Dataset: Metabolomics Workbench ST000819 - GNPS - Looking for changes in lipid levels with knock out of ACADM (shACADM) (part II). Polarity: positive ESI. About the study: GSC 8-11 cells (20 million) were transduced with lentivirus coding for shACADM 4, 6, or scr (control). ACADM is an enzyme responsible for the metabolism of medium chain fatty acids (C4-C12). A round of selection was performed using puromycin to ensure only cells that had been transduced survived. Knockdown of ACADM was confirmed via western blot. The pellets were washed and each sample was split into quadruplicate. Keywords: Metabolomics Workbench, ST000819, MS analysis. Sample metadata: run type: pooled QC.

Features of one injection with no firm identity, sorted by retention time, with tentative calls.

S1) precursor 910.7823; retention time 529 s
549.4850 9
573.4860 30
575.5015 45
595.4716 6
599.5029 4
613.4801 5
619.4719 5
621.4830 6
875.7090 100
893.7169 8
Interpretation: Ion formula C58H104NO6+; adduct and structure open.

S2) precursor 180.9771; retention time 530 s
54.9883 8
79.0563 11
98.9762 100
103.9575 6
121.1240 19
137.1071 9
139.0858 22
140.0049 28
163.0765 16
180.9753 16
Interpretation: Reads as inorganic or metal-containing ion. Estimated probability 0.80.

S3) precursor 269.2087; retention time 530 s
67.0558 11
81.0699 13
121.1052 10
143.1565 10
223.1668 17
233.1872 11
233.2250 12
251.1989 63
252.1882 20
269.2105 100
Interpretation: Ion formula probably C16H29O3+.

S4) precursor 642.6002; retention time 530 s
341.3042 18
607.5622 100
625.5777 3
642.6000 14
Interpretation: Ion formula probably C39H80NO5+.
Fragment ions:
  341.3042 = C21H41O3+
  607.5622 = C39H75O4+ loss of H2O + NH3
  642.6000 = C39H80NO5+ precursor

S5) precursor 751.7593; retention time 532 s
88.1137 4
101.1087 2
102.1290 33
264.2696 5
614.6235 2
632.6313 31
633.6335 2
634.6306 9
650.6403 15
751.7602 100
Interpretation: Small ions: 102.1290 C6H16N+. Formula candidates: C48H99N2O3+ 0.22.

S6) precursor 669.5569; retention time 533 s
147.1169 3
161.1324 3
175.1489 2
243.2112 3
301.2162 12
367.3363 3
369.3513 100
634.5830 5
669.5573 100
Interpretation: Tentatively CC(C=CC1=C(C)CCCC1(C)C)=CC=CC(C)=CC(=O)OC1CCC2(C)C(=CCC3C2CCC2(C)C(C(C)CCCC(C)C)CCC32)C1 or a related isomer (C47H72O2, [M+H]+). Estimated probability 0.51.
Chance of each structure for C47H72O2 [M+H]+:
  0.26 CC(C=CC1=C(C)CCCC1(C)C)=CC=CC(C)=CC(=O)OC1CCC2(C)C(=CCC3C2CCC2(C)C(C(C)CCCC(C)C)CCC32)C1
  0.11 CC(C=CC1=C(C)CCCC1(C)C)=CC=CC(C)=CC(=O)OC1CCC2(C)C(=CCC3C4CC(C(C)CCCC(C)C)CC4(C)CCC32)C1
  0.63 something else
Fragment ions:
  301.2162 = C20H29O2+
  369.3513 = C27H45+
  669.5573 = C47H73O2+ precursor

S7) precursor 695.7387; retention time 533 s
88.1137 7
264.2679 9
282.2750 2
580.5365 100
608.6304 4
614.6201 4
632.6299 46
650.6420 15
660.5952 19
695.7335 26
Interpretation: Reads as inorganic or metal-containing ion. Estimated probability 0.80.

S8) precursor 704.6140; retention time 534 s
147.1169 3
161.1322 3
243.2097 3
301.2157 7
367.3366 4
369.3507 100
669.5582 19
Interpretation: Formula candidates: C44H82NO5+ 0.65. The first would be C44H78O5 as [M+NH4]+. Under C44H82NO5+: fragments: 369.3507 C27H45+, 301.2157 C20H29O2+.

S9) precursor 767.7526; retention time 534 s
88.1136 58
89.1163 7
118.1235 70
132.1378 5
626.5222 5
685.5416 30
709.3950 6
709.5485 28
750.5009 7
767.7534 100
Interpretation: Small ions: 132.1378 C7H18NO+, 118.1235 C6H16NO+.

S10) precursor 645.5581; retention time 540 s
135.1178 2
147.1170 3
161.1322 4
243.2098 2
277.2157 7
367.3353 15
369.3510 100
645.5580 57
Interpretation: Tentatively the lipid CE 18:4 (C45H72O2, [M+H]+). Estimated probability 0.60.
Fragment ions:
  277.2157 = C18H29O2+
  367.3353 = C27H43+
  369.3510 = C27H45+
  645.5580 = C45H73O2+ precursor

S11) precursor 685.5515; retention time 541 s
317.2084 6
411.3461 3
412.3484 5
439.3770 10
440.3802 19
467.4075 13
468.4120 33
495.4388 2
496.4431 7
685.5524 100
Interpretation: Ion formula C45H74NaO3+; adduct and structure open. Another ion of the same compound would help confirm this.

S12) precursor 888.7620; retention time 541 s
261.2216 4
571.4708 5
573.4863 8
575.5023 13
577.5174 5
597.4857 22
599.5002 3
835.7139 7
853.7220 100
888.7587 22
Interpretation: Ion formula C55H102NO7+; adduct and structure open.

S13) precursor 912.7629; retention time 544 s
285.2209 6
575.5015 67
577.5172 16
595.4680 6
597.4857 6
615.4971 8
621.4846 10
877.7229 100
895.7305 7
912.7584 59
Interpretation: Ion formula probably C57H102NO7+.
Fragment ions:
  285.2209 = C20H29O+
  575.5015 = C37H67O4+
  577.5172 = C37H69O4+
  597.4857 = C39H65O4+
  615.4971 = C39H67O5+
  877.7229 = C57H97O6+ loss of H2O + NH3
  912.7584 = C57H102NO7+ precursor

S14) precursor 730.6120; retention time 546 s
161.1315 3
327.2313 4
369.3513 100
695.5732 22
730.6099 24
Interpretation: Likely the lipid CE 22:6;O (C49H76O3, [M+NH4]+). Estimated probability 0.85.
Fragment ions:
  327.2313 = C22H31O2+
  369.3513 = C27H45+
  695.5732 = C49H75O2+ loss of H2O + NH3
  730.6099 = C49H80NO3+ precursor

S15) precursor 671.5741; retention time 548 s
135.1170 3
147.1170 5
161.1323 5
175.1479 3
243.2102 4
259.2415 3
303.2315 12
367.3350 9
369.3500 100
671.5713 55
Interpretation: Likely the lipid CE 20:5 (C47H74O2, [M+H]+). Estimated probability 0.75.
Fragment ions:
  147.1170 = C11H15+
  161.1323 = C12H17+
  243.2102 = C18H27+
  303.2315 = C20H31O2+
  367.3350 = C27H43+
  369.3500 = C27H45+
  671.5713 = C47H75O2+ precursor

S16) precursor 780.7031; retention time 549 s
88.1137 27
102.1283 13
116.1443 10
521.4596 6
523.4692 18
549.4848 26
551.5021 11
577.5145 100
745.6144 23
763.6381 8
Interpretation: Ion formula C48H94NO6+; adduct and structure open.

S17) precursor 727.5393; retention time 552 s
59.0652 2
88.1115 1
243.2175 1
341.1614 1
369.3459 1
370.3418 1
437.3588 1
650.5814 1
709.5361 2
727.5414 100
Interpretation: Ion formula C47H76KO3+; adduct and structure open. Another ion of the same compound would help confirm this.

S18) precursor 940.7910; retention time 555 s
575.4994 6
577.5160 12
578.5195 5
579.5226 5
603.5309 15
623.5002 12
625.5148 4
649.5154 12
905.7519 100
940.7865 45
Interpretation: Ion formula probably C59H106NO7+.

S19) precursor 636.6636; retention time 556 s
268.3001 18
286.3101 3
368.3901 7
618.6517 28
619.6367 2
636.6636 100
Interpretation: Tentatively N-[(2S,3R)-3-hydroxyoctadecan-2-yl]tetracosanamide, CCCCCCCCCCCCCCCCCCCCCCCC(=O)NC(C)C(O)CCCCCCCCCCCCCCC or a related isomer (C42H85NO2, [M+H]+). Estimated probability 0.53.
Chance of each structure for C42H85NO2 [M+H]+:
  0.53 N-[(2S,3R)-3-hydroxyoctadecan-2-yl]tetracosanamide, CCCCCCCCCCCCCCCCCCCCCCCC(=O)NC(C)C(O)CCCCCCCCCCCCCCC
  0.05 N-(1-hydroxyoctadecan-2-yl)tetracosanamide, CCCCCCCCCCCCCCCCCCCCCCCC(=O)NC(CO)CCCCCCCCCCCCCCCC
  0.42 something else
Fragment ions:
  268.3001 = C18H38N+
  286.3101 = C18H40NO+
  368.3901 = C24H50NO+
  618.6517 = C42H84NO+ loss of H2O
  619.6367 = C42H83O2+ loss of NH3
  636.6636 = C42H86NO2+ precursor

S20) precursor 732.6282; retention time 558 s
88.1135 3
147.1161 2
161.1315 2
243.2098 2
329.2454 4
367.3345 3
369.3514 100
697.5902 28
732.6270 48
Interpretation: Tentatively the lipid CE 22:5;O (C49H78O3, [M+NH4]+). Estimated probability 0.69.
Fragment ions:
  329.2454 = C22H33O2+
  369.3514 = C27H45+
  697.5902 = C49H77O2+ loss of H2O + NH3
  732.6270 = C49H82NO3+ precursor

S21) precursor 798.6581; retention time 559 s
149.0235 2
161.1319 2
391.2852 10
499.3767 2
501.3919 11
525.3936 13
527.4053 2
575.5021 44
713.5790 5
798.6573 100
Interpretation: Ion formula probably C50H88NO6+.
Fragment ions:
  161.1319 = C12H17+
  391.2852 = C24H39O4+
  499.3767 = C32H51O4+
  501.3919 = C32H53O4+
  525.3936 = C34H53O4+
  575.5021 = C37H67O4+
  798.6573 = C50H88NO6+ precursor

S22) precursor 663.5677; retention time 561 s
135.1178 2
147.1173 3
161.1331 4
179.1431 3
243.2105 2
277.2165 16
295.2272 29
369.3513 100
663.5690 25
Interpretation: Likely formula C45H74O3 ([M+H]+, ion C45H75O3+). Likely class: Steroids and steroid derivatives. Estimated probability 1.00.
Chance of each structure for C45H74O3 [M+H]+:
  0.14 CCCCCc1oc(CCCCCCC(=O)OC2CCC3(C)C(=CCC4C3CCC3(C)C(C(C)CCCC(C)C)CCC43)C2)c(C)c1C
  0.86 something else
Fragment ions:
  277.2165 = C18H29O2+
  295.2272 = C18H31O3+
  369.3513 = C27H45+
  663.5690 = C45H75O3+ precursor

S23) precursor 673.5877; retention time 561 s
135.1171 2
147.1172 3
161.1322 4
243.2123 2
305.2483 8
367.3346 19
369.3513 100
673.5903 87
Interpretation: Ion formula probably C47H77O2+. Another ion of the same compound would help confirm this. Estimated probability 0.79.
Fragment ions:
  305.2483 = C20H33O2+
  367.3346 = C27H43+
  369.3513 = C27H45+
  673.5903 = C47H77O2+ precursor

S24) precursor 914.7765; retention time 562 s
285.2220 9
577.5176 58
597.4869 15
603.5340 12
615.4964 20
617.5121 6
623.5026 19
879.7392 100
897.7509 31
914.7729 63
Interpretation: Mass differences fit NH3 to 897.7509.

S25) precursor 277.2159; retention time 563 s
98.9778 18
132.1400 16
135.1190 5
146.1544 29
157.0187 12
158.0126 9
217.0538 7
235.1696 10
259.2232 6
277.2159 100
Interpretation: Mass differences fit C3H6 to 235.1696.

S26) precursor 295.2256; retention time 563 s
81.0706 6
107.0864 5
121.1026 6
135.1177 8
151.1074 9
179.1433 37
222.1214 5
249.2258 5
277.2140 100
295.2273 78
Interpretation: Ion formula C18H31O3+; adduct and structure open. A better scan would help confirm this.

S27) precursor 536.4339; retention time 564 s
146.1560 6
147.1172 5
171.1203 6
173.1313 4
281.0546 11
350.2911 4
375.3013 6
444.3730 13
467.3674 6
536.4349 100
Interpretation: Small ions: 147.1172 C11H15+.

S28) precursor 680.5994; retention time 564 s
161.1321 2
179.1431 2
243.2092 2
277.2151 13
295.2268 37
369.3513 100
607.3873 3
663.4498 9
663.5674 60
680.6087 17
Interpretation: Tentatively CCCc1oc(CCCCCCCCC(=O)OC2CCC3(C)C(=CCC4C3CCC3(C)C(C(C)CCCC(C)C)CCC43)C2)c(C)c1C or a related isomer (C45H74O3, [M+NH4]+). Estimated probability 0.53.
Chance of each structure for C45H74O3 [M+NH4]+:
  0.14 CCCCCc1oc(CCCCCCC(=O)OC2CCC3(C)C(=CCC4C3CCC3(C)C(C(C)CCCC(C)C)CCC43)C2)c(C)c1C
  0.10 CCCc1oc(CCCCCCCCC(=O)OC2CCC3(C)C(=CCC4C3CCC3(C)C(C(C)CCCC(C)C)CCC43)C2)c(C)c1C
  0.76 something else
Fragment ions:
  277.2151 = C18H29O2+
  295.2268 = C18H31O3+
  369.3513 = C27H45+
  663.5674 = C45H75O3+ loss of NH3

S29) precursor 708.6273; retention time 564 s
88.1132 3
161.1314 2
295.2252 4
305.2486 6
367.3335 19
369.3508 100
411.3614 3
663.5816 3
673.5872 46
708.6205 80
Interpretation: Formula candidates: C47H82NO3+ 0.60. Under C47H82NO3+: fragment formulas: 673.5872 C47H77O2+, 369.3508 C27H45+, 367.3335 C27H43+, 305.2486 C20H33O2+.

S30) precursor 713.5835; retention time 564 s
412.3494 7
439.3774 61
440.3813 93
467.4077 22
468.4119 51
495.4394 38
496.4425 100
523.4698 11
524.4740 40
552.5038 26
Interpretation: Ion formula C47H78NaO3+; adduct and structure open. Another ion of the same compound would help confirm this. Some main peaks are unassigned, so the spectrum may be mixed.

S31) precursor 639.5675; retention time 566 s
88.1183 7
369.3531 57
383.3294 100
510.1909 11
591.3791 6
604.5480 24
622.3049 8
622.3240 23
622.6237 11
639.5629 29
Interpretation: Ion formula probably C43H75O3+. Another ion of the same compound would help confirm this. Estimated probability 0.75.
Fragment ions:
  369.3531 = C27H45+
  383.3294 = C27H43O+

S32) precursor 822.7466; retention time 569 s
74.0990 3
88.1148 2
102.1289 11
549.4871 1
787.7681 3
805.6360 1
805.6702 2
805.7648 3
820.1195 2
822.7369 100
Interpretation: Small ions: 102.1289 C6H16N+.

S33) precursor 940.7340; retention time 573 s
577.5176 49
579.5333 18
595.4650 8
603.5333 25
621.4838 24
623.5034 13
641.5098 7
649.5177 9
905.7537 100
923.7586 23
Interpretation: Ion formula C61H98NO6+; adduct and structure open. Estimated probability 0.93.
Fragment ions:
  577.5176 = C37H69O4+
  579.5333 = C37H71O4+
  603.5333 = C39H71O4+
  621.4838 = C41H65O4+
  623.5034 = C41H67O4+
  641.5098 = C41H69O5+
  649.5177 = C43H69O4+

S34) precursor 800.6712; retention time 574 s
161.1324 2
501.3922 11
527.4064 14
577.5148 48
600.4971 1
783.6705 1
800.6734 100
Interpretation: Ion formula probably C50H90NO6+.
